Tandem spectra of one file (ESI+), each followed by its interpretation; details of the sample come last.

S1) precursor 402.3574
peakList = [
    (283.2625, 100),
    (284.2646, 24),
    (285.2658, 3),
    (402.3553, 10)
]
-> Likely 2-hexadecanoyloxyethyl-bis(2-hydroxyethyl)-methylazanium, CCCCCCCCCCCCCCCC(=O)OCC[N+](C)(CCO)CCO or a close isomer (C23H48NO4, [M]+). Eluted at 8.2 min.
Annotated peaks: 402.3553 precursor | 283.2625 C18H35O2+
Candidates, with the chance of each: 70% 2-hexadecanoyloxyethyl-bis(2-hydroxyethyl)-methylazanium, CCCCCCCCCCCCCCCC(=O)OCC[N+](C)(CCO)CCO as [M]+ | 3% 2-[2-[2-(methylamino)ethoxy]ethoxy]ethyl hexadecanoate, CCCCCCCCCCCCCCCC(=O)OCCOCCOCCNC as [M+H]+ | 27% not listed

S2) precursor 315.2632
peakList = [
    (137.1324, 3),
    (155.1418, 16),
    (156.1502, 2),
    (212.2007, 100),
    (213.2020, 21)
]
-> [M+H]+ of C17H34N2O3; best candidate, uncertain: 2-[3-(decanoylamino)propyl-dimethylazaniumyl]acetate, CCCCCCCCCC(=O)NCCC[N+](C)(C)CC(=O)[O-]. Eluted at 5.5 min.
Annotated peaks: 212.2007 C13H26NO+ | 155.1418 C10H19O+
Candidates for C17H34N2O3 [M+H]+, with the chance of each: 54% 2-[3-(decanoylamino)propyl-dimethylazaniumyl]acetate, CCCCCCCCCC(=O)NCCC[N+](C)(C)CC(=O)[O-] | 46% not listed

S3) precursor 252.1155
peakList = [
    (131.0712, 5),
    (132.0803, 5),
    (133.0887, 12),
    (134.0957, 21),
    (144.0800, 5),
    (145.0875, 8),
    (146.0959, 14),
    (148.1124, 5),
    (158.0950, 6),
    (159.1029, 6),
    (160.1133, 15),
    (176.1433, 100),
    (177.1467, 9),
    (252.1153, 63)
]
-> Tentative formulas, best first: C12H18N3OS+ 0.31; C14H19ClNO+ 0.14. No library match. Eluted at 14.2 min.

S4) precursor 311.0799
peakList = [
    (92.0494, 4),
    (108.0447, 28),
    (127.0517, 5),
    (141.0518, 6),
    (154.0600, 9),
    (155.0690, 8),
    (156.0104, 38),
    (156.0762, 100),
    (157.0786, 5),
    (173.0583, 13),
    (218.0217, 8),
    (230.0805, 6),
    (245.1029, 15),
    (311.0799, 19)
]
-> [M+H]+ of C12H14N4O4S, probably Sulfadimethoxine, COc1cc(NS(=O)(=O)c2ccc(N)cc2)nc(OC)n1. Likely class: Benzene and substituted derivatives. Eluted at 4.9 min.
Annotated peaks: 311.0799 precursor | 245.1029 C12H13N4O2+ (H2O2S lost) | 156.0762 C6H10N3O2+ | 156.0104 C6H6NO2S+ | 155.0690 C8H11O3+ | 154.0600 C6H8N3O2+ | 127.0517 C5H7N2O2+ | 108.0447 C6H6NO+
Candidates for C12H14N4O4S [M+H]+, with the chance of each: 78% Sulfadimethoxine, COc1cc(NS(=O)(=O)c2ccc(N)cc2)nc(OC)n1 | 9% sulphamoprine, COc1cc(OC)nc(NS(=O)(=O)c2ccc(N)cc2)n1 | 5% Sulfadoxine, COc1ncnc(NS(=O)(=O)c2ccc(N)cc2)c1OC | 8% not listed

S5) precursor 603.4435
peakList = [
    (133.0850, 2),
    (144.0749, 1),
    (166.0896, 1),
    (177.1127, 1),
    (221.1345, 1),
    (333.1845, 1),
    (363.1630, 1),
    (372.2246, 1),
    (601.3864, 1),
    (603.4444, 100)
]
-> Likely formula C31H64O9 ([M+Na]+, ion C31H64NaO9+). A better scan would help confirm this. Eluted at 10.0 min.
Annotated peaks: 603.4444 precursor | 363.1630 C14H28NaO9+ | 333.1845 C14H30NaO7+ | 221.1345 C17H17+
Candidates for C31H64O9 [M+Na]+, with the chance of each: 12% CCCCCCCCCCCCCOCCOCCOCCOCCOCCOCCOCCOCCOCC | 4% CCCCCCCCCCCCCCCOCCOCCOCCOCCOCCOCCOCCOCCO | 3% CCCCCCCCCCCCOCC(C)OCC(C)OCC(C)OCCOCCOCCOCCOCCO | 81% not listed

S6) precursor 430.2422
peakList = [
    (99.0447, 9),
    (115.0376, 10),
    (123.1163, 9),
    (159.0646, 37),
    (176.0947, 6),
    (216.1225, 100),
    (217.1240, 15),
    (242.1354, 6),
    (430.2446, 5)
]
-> [M+H]+ of C21H35NO8, probably COC(=O)CCC(=O)OCCN1C(C)(C)CC(OC(=O)CCC(=O)OC)CC1(C)C. Eluted at 4.2 min.
Annotated peaks: 430.2446 precursor | 216.1225 C10H18NO4+ | 159.0646 C7H11O4+ | 123.1163 C9H15+ | 115.0376 C5H7O3+ | 99.0447 C5H7O2+
Candidates for C21H35NO8 [M+H]+, with the chance of each: 78% COC(=O)CCC(=O)OCCN1C(C)(C)CC(OC(=O)CCC(=O)OC)CC1(C)C | 22% not listed

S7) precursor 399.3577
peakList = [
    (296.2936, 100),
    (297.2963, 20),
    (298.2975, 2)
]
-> Likely pendecamaine, CCCCCCCCCCCCCCCC(=O)NCCC[N+](C)(C)CC(=O)[O-] or a close isomer (C23H46N2O3, [M+H]+). Likely class: Carboxylic acids and derivatives. Eluted at 7.9 min.
Annotated peaks: 296.2936 C19H38NO+
Candidates for C23H46N2O3 [M+H]+, with the chance of each: 80% pendecamaine, CCCCCCCCCCCCCCCC(=O)NCCC[N+](C)(C)CC(=O)[O-] | 20% not listed

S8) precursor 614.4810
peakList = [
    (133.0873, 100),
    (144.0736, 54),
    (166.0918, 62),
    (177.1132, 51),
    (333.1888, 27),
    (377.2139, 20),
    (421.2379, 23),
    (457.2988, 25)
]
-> Tentative composition C31H68NO10+. Eluted at 9.2 min.
Annotated peaks: 457.2988 C21H45O10+ | 333.1888 C16H29O7+
Candidates for C31H64O10 [M+NH4]+, with the chance of each: 22% CCCCCCCCCCCCCOCCOCCOCCOCCOCCOCCOCCOCCOCCO | 78% not listed

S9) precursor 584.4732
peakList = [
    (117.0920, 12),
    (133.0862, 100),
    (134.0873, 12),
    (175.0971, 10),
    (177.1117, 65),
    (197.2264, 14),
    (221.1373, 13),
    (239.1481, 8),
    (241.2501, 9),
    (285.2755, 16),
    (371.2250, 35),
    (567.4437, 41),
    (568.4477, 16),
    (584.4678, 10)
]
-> [M+NH4]+ of C30H62O9; a weak lead is CCCCCCCCCCCCCCOCCOCCOCCOCCOCCOCCOCCOCCO or something close to it. Likely class: Organooxygen compounds. Eluted at 9.6 min.
Annotated peaks: 584.4678 precursor | 567.4437 C30H63O9+ (NH3 lost) | 371.2250 C16H35O9+ | 285.2755 C18H37O2+ | 241.2501 C16H33O+ | 239.1481 C10H23O6+ | 221.1373 C10H21O5+ | 197.2264 C14H29+ | 175.0971 C8H15O4+ | 117.0920 C6H13O2+
Candidates for C30H62O9 [M+NH4]+, with the chance of each: 52% CCCCCCCCCCCCCCOCCOCCOCCOCCOCCOCCOCCOCCO | 48% not listed

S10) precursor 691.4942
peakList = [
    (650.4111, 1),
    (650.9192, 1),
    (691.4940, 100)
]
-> Tentative composition C35H72NaO11+. A better scan would help confirm this. Eluted at 10.0 min.

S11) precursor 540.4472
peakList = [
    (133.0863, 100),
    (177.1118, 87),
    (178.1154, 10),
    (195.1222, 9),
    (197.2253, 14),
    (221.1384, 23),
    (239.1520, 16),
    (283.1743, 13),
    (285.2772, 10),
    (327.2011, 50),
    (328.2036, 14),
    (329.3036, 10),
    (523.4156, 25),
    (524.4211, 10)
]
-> Likely formula C28H58O8 ([M+NH4]+, ion C28H62NO8+). A better scan would help confirm this. Eluted at 9.6 min.
Annotated peaks: 523.4156 C28H59O8+ (NH3 lost) | 327.2011 C14H31O8+ | 285.2772 C18H37O2+ | 283.1743 C12H27O7+ | 197.2253 C14H29+ | 195.1222 C8H19O5+
Candidates for C28H58O8 [M+NH4]+, with the chance of each: 36% CCCCCCCCCCCCCCOCCOCCOCCOCCOCCOCCOCCO | 64% not listed

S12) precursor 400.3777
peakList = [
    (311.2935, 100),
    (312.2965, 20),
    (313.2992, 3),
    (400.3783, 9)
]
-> [M]+ of C24H50NO3; a weak lead is 2-hydroxyethyl-dimethyl-(2-octadecanoyloxyethyl)azanium, CCCCCCCCCCCCCCCCCC(=O)OCC[N+](C)(C)CCO or something close to it. Eluted at 9.1 min.
Annotated peaks: 400.3783 precursor | 311.2935 C20H39O2+ (C4H11NO lost)
Candidates for C24H50NO3 [M]+, with the chance of each: 59% 2-hydroxyethyl-dimethyl-(2-octadecanoyloxyethyl)azanium, CCCCCCCCCCCCCCCCCC(=O)OCC[N+](C)(C)CCO | 41% not listed

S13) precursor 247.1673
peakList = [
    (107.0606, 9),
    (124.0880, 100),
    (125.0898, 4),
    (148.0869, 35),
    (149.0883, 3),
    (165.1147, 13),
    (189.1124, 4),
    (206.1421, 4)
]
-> Tentative composition C12H19N6+. Eluted at 14.3 min.
Annotated peaks: 189.1124 C10H13N4+ (C2H6N2 lost) | 165.1147 C8H13N4+ (C4H6N2 lost) | 148.0869 C8H10N3+ (C4H9N3 lost) | 124.0880 C6H10N3+ | 107.0606 C6H7N2+

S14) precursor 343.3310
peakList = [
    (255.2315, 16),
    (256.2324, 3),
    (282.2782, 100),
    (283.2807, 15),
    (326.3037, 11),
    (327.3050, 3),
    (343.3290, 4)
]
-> Likely formula C20H42N2O2 ([M+H]+, ion C20H43N2O2+). Eluted at 7.6 min.
Annotated peaks: 343.3290 precursor | 326.3037 C20H40NO2+ (NH3 lost) | 282.2782 C18H36NO+ (C2H7NO lost) | 255.2315 C16H31O2+ (C4H12N2 lost)
Candidates for C20H42N2O2 [M+H]+, with the chance of each: 30% N-[2-(2-hydroxyethylamino)ethyl]hexadecanamide, CCCCCCCCCCCCCCCC(=O)NCCNCCO | 9% CCCCCCCCCCCCCCCC(=O)N(CCN)CCO (in silico) | 61% not listed

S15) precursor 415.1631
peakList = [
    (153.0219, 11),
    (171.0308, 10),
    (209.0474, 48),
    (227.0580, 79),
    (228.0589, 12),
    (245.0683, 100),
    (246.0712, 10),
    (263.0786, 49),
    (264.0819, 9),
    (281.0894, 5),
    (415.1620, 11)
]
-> [M+H]+ of C22H23NO7; a weak lead is Noscapine, COc1ccc2c(c1OC)C(=O)OC2C1c2c(cc3c(c2OC)OCO3)CCN1C or something close to it. The selected precursor is its M+1 isotope peak. Eluted at 4.4 min.

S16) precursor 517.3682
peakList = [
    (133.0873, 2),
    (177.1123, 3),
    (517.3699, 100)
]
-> Likely formula C26H54O8 ([M+Na]+, ion C26H54NaO8+). Likely class: Organooxygen compounds. This ion alone may not settle the call. Eluted at 8.4 min.

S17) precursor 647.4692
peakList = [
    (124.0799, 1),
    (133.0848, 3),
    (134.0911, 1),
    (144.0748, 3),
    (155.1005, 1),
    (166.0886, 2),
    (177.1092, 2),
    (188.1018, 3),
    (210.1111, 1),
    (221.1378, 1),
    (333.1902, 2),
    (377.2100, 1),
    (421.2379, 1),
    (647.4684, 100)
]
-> Tentative composition C33H68NaO10+. A better scan would help confirm this. Eluted at 10.0 min.

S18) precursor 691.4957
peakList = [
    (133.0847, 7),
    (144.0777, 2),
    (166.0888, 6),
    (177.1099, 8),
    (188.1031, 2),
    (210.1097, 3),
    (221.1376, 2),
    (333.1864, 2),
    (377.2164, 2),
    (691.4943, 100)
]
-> Likely formula C35H72O11 ([M+Na]+, ion C35H72NaO11+). This ion alone may not settle the call. Eluted at 9.9 min.
Annotated peaks: 691.4943 precursor | 221.1376 C10H21O5+

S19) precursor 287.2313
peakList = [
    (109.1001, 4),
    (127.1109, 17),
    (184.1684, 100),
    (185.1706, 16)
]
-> [M+H]+ of C15H30N2O3, probably carboxymethyl-dimethyl-[3-(octanoylamino)propyl]azanium, CCCCCCCC(=O)NCCC[N+](C)(C)CC(=O)[O-]. Eluted at 4.6 min.
Annotated peaks: 184.1684 C11H22NO+ | 127.1109 C8H15O+ | 109.1001 C8H13+
Candidates for C15H30N2O3 [M+H]+, with the chance of each: 82% carboxymethyl-dimethyl-[3-(octanoylamino)propyl]azanium, CCCCCCCC(=O)NCCC[N+](C)(C)CC(=O)[O-] | 18% not listed

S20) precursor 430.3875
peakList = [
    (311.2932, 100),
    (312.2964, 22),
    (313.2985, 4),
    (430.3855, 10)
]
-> [M]+ of C25H52NO4; a weak lead is bis(2-hydroxyethyl)-methyl-(2-octadecanoyloxyethyl)azanium, CCCCCCCCCCCCCCCCCC(=O)OCC[N+](C)(CCO)CCO or something close to it. Eluted at 8.9 min.
Annotated peaks: 430.3855 precursor | 311.2932 C20H39O2+
Candidates, with the chance of each: 62% bis(2-hydroxyethyl)-methyl-(2-octadecanoyloxyethyl)azanium, CCCCCCCCCCCCCCCCCC(=O)OCC[N+](C)(CCO)CCO as [M]+ | 4% 2-(2-prop-2-enoxyethoxy)ethyl octadecanoate, C=CCOCCOCCOC(=O)CCCCCCCCCCCCCCCCC as [M+NH4]+ | 3% 2-[2-[2-(methylamino)ethoxy]ethoxy]ethyl octadecanoate, CCCCCCCCCCCCCCCCCC(=O)OCCOCCOCCNC as [M+H]+ | 31% not listed

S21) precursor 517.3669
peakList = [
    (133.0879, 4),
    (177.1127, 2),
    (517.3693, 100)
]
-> Tentative composition C26H54NaO8+. This ion alone may not settle the call. Eluted at 8.4 min.

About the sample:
Organism listed for the study: Homo sapiens
Instrument: maXis
Material: child mattress dust
Health: asthma
Data set: Mattress Dust
MassIVE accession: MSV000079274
